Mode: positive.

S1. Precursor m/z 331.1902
m=126.0550;h=35
m=144.0656;h=100
m=225.1275;h=25 = C16H17O+
m=266.1751;h=31
m=267.1741;h=44 = C19H23O+ (CH2O2 + H2O lost)
m=285.1846;h=62 = C19H25O2+ (CH2O2 lost)
m=312.1951;h=45
m=313.1796;h=33 = C20H25O3+ (H2O lost)
m=314.1726;h=37
m=331.1931;h=43 = C20H27O4+ (precursor)
Best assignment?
Composition C20H27O4+; not identified further. Observed at 2.5 min.

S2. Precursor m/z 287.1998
m=81.0700;h=26 = C6H9+
m=95.0856;h=34 = C7H11+
m=119.0855;h=26 = C9H11+
m=133.1013;h=32
m=145.1013;h=28
m=147.1170;h=38
m=175.0156;h=81
m=241.1953;h=36 = C18H25+ (CH2O2 lost)
m=269.1898;h=33 = C19H25O+ (H2O lost)
m=287.2004;h=100 = C19H27O2+ (precursor)
Best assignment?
Composition C19H27O2+; not identified further. Observed at 3.1 min.

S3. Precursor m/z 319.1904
m=81.0700;h=56 = C6H9+
m=95.0855;h=66 = C7H11+
m=109.1012;h=69 = C8H13+
m=147.1169;h=62
m=255.2106;h=62
m=273.1847;h=69 = C18H25O2+ (CH2O2 lost)
m=273.2209;h=100
m=301.1789;h=64 = C19H25O3+ (H2O lost)
m=301.2158;h=57
m=319.1896;h=100 = C19H27O4+ (precursor)
What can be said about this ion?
Composition C19H27O4+; not identified further. Observed at 3.1 min.

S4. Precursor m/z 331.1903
m=95.0855;h=22 = C7H11+
m=107.0855;h=17 = C8H11+
m=144.0445;h=15
m=203.0702;h=22 = C12H11O3+
m=203.1066;h=27 = C13H15O2+
m=211.1119;h=18 = C15H15O+
m=267.1740;h=64 = C19H23O+ (CH2O2 + H2O lost)
m=285.1840;h=44 = C19H25O2+ (CH2O2 lost)
m=313.1783;h=27
m=331.1892;h=100 = C20H27O4+ (precursor)
Identity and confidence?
C20H27O4+; most likely C20H26O4 as [M+H]+. No structure assigned. Observed at 3.1 min.

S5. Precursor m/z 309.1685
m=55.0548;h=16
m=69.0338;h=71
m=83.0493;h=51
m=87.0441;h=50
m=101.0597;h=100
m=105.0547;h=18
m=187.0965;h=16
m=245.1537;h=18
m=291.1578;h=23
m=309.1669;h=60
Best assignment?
Neutral losses: H2O to 291.1578, CH2O2 + H2O to 245.1537. Candidate ion formulas, none certain: C17H25O5+ (score 0.88, explains 96%). Assuming C17H25O5+: peaks explained: 291.1578 C17H23O4+, 245.1537 C16H21O2+, 187.0965 C9H15O4+, 105.0547 C4H9O3+, 101.0597 C5H9O2+, 87.0441 C4H7O2+, 83.0493 C5H7O+, 69.0338 C4H5O+, 55.0548 C4H7+. Observed at 2.5 min.

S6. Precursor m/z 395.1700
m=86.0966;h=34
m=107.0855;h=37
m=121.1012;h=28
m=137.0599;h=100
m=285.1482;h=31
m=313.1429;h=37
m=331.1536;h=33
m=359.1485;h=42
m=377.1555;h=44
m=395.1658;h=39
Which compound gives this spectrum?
Neutral losses: 2 H2O to 359.1485, CH2O2 + H2O to 331.1536. Low-mass fragments fit 107.0855 C8H11+, 86.0966 C5H12N+. Often a marker: 86.0966 (leucine or isoleucine immonium); isomers are possible. Observed at 2.4 min.

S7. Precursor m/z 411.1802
m=71.0494;h=8 = C4H7O+
m=231.0807;h=10 = C17H11O+
m=248.0832;h=8
m=263.1065;h=19 = C18H15O2+
m=276.0779;h=10
m=291.1012;h=48 = C19H15O3+
m=292.1069;h=10
m=293.0804;h=10 = C18H13O4+
m=323.1277;h=100 = C20H19O4+ (C4H8O2 lost)
m=324.1310;h=11
Annotation?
C24H27O6+; most likely C24H26O6 as [M+H]+. No structure assigned. Observed at 2.8 min.

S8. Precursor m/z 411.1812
m=81.0702;h=16 = C6H9+
m=93.0699;h=14 = C7H9+
m=95.0856;h=15 = C7H11+
m=107.0856;h=18 = C8H11+
m=109.1012;h=18 = C8H13+
m=137.0599;h=18 = C8H9O2+
m=175.0756;h=19 = C11H11O2+
m=263.1066;h=26 = C18H15O2+
m=291.1012;h=68 = C19H15O3+
m=323.1278;h=100 = C20H19O4+ (C4H8O2 lost)
Best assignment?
C24H27O6+; most likely C24H26O6 as [M+H]+. No structure assigned. Observed at 3.6 min.

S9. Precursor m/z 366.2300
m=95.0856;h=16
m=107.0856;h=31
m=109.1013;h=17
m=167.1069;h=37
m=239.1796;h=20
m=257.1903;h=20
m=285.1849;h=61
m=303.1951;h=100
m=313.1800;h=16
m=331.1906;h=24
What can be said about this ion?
Best ion formula, uncertain: C17H36NO5S+. Another ion of the same compound would help confirm this. Observed at 3.5 min.

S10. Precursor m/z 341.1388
m=95.0856;h=9 = C7H11+
m=109.1013;h=10 = C8H13+
m=137.0598;h=100 = C8H9O2+
m=187.0756;h=14 = C12H11O2+
m=259.2056;h=13
m=277.2158;h=9
m=287.2003;h=13
m=291.1014;h=10 = C19H15O3+ (CH6O2 lost)
m=305.2108;h=31
m=306.2140;h=11
Best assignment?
Composition C20H21O5+; not identified further. This scan alone may not settle the call. Observed at 3.5 min.

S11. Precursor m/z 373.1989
m=81.0701;h=19 = C6H9+
m=93.0700;h=18 = C7H9+
m=95.0856;h=20 = C7H11+
m=107.0855;h=20 = C8H11+
m=109.1011;h=20 = C8H13+
m=131.0493;h=23 = C9H7O+
m=133.1012;h=15
m=137.0597;h=20 = C8H9O2+
m=177.0546;h=18 = C10H9O3+
m=373.1999;h=100 = C20H30NaO5+ (precursor)
What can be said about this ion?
C20H30NaO5+; most likely C20H30O5 as [M+Na]+. No structure assigned. Another ion of the same compound would help confirm this. Observed at 3.2 min.

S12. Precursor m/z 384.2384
m=137.0598;h=27 = C8H9O2+
m=147.0441;h=27 = C9H7O2+
m=157.0861;h=22 = C8H13O3+
m=285.1487;h=23 = C18H21O3+ (C2H13NO3 lost)
m=285.1848;h=43 = C19H25O2+ (CH9NO4 lost)
m=291.1589;h=100 = C17H23O4+ (C3H11NO2 lost)
m=303.1586;h=23 = C18H23O4+ (C2H11NO2 lost)
m=303.1951;h=26 = C19H27O3+ (CH7NO3 lost)
m=331.1906;h=30 = C20H27O4+ (2 H2O + NH3 lost)
m=349.1645;h=26
Which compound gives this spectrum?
Tentatively CC1CCC2(C)C(CC(O)C(O)C23CO3)C1(C)CCC1=CC(O)OC1=O (C20H30O6, [M+NH4]+). Observed at 2.5 min.
Possible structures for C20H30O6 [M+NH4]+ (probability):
  CC1CCC2(C)C(CC(O)C(O)C23CO3)C1(C)CCC1=CC(O)OC1=O (0.69)
  not listed (0.31)

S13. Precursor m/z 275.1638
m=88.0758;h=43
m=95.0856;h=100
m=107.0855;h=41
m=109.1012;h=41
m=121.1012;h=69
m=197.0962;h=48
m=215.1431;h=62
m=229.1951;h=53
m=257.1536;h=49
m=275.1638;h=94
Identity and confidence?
Neutral losses: H2O to 257.1536, C2H4O2 to 215.1431. Low-mass fragments fit 109.1012 C8H13+, 107.0855 C8H11+, 95.0856 C7H11+, 88.0758 C4H10NO+. Observed at 3.5 min.

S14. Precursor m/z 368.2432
m=95.0856;h=30 = C7H11+
m=105.0700;h=26 = C8H9+
m=133.1013;h=58
m=145.1013;h=36
m=241.1949;h=26 = C18H25+
m=269.1898;h=100 = C19H25O+ (CH9NO4 lost)
m=273.1847;h=48 = C18H25O2+ (C2H9NO3 lost)
m=287.2003;h=68 = C19H27O2+ (CH7NO3 lost)
m=315.1956;h=38 = C20H27O3+ (2 H2O + NH3 lost)
m=333.2061;h=43 = C20H29O4+ (H2O + NH3 lost)
Which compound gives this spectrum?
C20H34NO5+; most likely C20H30O5 as [M+NH4]+. No structure assigned. Observed at 3.1 min.

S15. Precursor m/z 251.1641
m=57.0704;h=90 = C4H9+
m=85.0649;h=100 = C5H9O+
m=93.0700;h=16 = C7H9+
m=95.0856;h=14 = C7H11+
m=105.0699;h=18 = C8H9+
m=107.0856;h=13 = C8H11+
m=121.1012;h=28
m=205.1588;h=20 = C14H21O+ (CH2O2 lost)
m=233.1536;h=43 = C15H21O2+ (H2O lost)
m=251.1639;h=42 = C15H23O3+ (precursor)
Annotation?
C15H23O3+; most likely C15H22O3 as [M+H]+. No structure assigned. This scan alone may not settle the call. Observed at 2.9 min.

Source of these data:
Source given for the study: environmental samples
Instrument: Q Exactive
Preparation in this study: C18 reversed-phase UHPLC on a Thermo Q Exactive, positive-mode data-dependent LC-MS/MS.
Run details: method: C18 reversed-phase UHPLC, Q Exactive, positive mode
Project: EMP 500 Metabolomics
Repository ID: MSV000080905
